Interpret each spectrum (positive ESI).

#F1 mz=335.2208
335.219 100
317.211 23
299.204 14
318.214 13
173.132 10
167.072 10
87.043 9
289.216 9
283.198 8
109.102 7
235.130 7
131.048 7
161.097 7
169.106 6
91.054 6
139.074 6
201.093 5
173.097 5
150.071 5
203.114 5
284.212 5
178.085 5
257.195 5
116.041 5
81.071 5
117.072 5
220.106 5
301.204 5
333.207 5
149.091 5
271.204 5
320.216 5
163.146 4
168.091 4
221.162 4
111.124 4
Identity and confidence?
Precursor loses H2O to 317.211, CH2O2 to 289.216, CH2O2 + H2O to 271.204. Small ions: 173.132 C13H17+, 109.102 C8H13+, 91.054 C7H7+. Commonly read as 91.054 (benzyl or tropylium), though other structures fit. No confident formula. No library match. Retention time: 422 s.

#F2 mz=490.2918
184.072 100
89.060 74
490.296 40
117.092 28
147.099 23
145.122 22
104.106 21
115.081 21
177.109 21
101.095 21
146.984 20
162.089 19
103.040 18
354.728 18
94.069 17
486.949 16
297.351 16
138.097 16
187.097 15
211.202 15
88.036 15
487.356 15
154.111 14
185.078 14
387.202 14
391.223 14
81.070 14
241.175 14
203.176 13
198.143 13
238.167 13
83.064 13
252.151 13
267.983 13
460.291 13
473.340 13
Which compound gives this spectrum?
Composition C22H46NNaO7P+; not identified further. This scan alone may not settle the call. Retention time: 423 s.

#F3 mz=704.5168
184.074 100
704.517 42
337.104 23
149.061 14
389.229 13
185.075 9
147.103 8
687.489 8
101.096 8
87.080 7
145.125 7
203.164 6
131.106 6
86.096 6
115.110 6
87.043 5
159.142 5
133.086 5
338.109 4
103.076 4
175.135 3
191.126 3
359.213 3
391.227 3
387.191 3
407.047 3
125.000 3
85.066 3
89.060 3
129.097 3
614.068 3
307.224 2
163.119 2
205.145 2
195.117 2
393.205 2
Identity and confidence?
Small ions: 101.096 C6H13O+, 87.080 C5H11O+, 86.096 C5H12N+. No confident formula. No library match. Retention time: 426 s.

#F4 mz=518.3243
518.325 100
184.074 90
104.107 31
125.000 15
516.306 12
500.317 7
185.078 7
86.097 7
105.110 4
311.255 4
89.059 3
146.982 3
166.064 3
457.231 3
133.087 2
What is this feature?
C26H49NO7P+; most likely C26H48NO7P as [M+H]+. No structure assigned. Class: Glycerophospholipids. Retention time: 427 s.
Peak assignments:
86.097 = C5H12N+
104.107 = C5H14NO+
125.000 = C2H6O4P+
184.074 = C5H15NO4P+
518.325 = C26H49NO7P+ precursor

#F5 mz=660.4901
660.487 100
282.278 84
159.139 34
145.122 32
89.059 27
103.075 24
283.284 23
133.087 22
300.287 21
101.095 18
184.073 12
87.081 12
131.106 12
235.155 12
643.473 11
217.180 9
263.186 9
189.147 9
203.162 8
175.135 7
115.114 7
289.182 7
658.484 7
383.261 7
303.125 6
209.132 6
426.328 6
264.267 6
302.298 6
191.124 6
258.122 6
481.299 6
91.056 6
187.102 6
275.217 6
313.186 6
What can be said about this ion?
Best ion formula, uncertain: C32H70NO12+. The call may need more than this one scan. Retention time: 430 s.
Peak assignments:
87.081 = C5H11O+
89.059 = C4H9O2+
103.075 = C5H11O2+
131.106 = C7H15O2+
145.122 = C8H17O2+
159.139 = C9H19O2+
184.073 = C9H12O4+•
209.132 = C16H17+
217.180 = C12H25O3+
235.155 = C11H23O5+
263.186 = C13H27O5+
282.278 = C18H36NO+
313.186 = C13H29O8+

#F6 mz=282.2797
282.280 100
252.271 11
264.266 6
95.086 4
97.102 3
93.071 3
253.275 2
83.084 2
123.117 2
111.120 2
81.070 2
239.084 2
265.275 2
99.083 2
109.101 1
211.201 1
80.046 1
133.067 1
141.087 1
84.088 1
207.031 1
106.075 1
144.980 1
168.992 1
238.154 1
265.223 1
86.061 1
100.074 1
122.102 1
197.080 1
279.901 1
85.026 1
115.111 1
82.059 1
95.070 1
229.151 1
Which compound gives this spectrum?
Composition C18H36NO+; not identified further. Retention time: 432 s.

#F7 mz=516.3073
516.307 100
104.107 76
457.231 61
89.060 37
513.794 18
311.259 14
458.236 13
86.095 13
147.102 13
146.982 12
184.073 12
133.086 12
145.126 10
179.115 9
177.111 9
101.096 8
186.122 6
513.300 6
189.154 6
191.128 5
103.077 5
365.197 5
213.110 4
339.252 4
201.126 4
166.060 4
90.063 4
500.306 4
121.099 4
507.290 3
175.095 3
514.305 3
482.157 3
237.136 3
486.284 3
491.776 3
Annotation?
Tentatively the lipid LPC 16:1 (C24H48NO7P, [M+Na]+). Retention time: 438 s.
Peak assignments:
101.096 = C6H13O+
104.107 = C5H14NO+
146.982 = C2H5NaO4P+
147.102 = C7H15O3+
191.128 = C9H19O4+
213.110 = C9H18NaO4+
311.259 = C19H35O3+
339.252 = C18H36NaO4+
457.231 = C21H39NaO7P+

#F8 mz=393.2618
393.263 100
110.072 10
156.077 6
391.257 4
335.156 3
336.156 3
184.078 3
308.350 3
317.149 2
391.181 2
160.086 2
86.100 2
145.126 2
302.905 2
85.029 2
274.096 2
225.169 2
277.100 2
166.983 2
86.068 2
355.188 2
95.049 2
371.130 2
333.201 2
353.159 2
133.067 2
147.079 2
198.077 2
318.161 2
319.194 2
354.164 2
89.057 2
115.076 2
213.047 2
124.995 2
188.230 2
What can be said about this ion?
Small ions: 156.077 C6H10N3O2+, 115.076 C6H11O2+, 95.049 C6H7O+, 85.029 C4H5O2+. No confident formula. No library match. Retention time: 439 s.

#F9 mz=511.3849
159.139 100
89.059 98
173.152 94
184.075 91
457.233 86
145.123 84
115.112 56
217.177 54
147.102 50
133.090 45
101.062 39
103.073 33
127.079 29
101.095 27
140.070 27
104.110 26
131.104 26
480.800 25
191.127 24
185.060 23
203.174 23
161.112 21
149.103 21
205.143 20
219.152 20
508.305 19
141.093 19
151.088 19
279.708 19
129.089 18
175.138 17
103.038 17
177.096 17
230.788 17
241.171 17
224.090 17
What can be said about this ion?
Small ions: 147.102 C7H15O3+, 145.123 C8H17O2+, 140.070 C7H10NO2+, 115.112 C7H15O+. No confident formula. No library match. Retention time: 440 s.

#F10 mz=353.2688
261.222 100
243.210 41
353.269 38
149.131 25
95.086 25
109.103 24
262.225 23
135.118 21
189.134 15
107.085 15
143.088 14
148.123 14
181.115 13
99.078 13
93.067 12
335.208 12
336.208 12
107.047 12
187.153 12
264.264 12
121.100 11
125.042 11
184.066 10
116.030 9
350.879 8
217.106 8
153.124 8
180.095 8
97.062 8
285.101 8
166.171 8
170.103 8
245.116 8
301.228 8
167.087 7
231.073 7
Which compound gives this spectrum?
Tentatively the lipid MG 18:3 (C21H36O4, [M+H]+). Retention time: 440 s.

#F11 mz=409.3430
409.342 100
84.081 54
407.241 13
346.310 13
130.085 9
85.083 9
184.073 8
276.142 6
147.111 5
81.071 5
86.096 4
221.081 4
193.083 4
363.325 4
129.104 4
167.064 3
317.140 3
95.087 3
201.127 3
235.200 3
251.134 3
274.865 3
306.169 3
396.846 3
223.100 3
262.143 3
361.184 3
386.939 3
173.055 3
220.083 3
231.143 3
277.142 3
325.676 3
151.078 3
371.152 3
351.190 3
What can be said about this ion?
Likely the lipid FA 18:2 amide of lysine (C24H44N2O3, [M+H]+). Retention time: 441 s.
Peak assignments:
84.081 = C5H10N+
86.096 = C5H12N+
201.127 = C14H17O+
346.310 = C23H40NO+
409.342 = C24H45N2O3+ precursor

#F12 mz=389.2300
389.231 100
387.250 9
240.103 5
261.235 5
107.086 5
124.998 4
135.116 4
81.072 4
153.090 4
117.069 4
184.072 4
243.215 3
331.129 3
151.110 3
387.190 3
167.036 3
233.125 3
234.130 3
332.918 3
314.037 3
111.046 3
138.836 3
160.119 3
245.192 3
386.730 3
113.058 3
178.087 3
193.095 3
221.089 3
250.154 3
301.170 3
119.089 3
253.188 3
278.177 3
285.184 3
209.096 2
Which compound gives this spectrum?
Small ions: 107.086 C8H11+. No confident formula. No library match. Retention time: 444 s.

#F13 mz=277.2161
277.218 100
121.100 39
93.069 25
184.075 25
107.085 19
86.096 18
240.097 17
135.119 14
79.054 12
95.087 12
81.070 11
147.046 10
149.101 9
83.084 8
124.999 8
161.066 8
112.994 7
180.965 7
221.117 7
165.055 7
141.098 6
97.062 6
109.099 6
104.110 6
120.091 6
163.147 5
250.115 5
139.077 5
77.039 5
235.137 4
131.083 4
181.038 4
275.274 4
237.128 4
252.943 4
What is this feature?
Small ions: 107.085 C8H11+, 81.070 C6H9+, 79.054 C6H7+, 77.039 C6H5+. No confident formula. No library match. Retention time: 444 s.

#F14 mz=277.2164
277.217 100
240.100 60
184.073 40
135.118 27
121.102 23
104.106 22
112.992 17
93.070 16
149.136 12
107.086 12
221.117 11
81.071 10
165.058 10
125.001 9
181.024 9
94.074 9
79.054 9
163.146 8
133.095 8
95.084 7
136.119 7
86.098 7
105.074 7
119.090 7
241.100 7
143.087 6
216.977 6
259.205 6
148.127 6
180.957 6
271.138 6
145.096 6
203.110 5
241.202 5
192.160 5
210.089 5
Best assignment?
Precursor loses H2O to 259.205. Small ions: 135.118 C10H15+, 107.086 C8H11+, 93.070 C7H9+, 79.054 C6H7+. No confident formula. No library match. Retention time: 445 s.

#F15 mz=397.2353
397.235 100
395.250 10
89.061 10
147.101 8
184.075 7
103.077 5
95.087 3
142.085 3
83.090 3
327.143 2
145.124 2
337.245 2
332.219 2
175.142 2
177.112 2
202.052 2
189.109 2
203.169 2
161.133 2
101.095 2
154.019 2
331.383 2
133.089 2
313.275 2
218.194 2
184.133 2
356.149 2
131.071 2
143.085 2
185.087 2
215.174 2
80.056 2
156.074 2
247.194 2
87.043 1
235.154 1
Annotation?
Small ions: 161.133 C12H17+. No confident formula. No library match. Retention time: 448 s.

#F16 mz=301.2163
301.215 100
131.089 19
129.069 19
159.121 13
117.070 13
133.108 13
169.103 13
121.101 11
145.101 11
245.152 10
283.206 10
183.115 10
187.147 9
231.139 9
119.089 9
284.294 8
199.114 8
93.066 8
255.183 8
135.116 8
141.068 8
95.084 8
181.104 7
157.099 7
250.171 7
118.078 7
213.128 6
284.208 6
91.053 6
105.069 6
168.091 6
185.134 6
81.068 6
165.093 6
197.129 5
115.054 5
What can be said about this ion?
Composition C20H29O2+; not identified further. Retention time: 450 s.

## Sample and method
Organism: Homo sapiens
MS platform: maXis 4G
Preparation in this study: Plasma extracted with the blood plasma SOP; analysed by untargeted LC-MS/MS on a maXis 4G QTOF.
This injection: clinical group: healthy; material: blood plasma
Project: Nobel twin study blood plasma
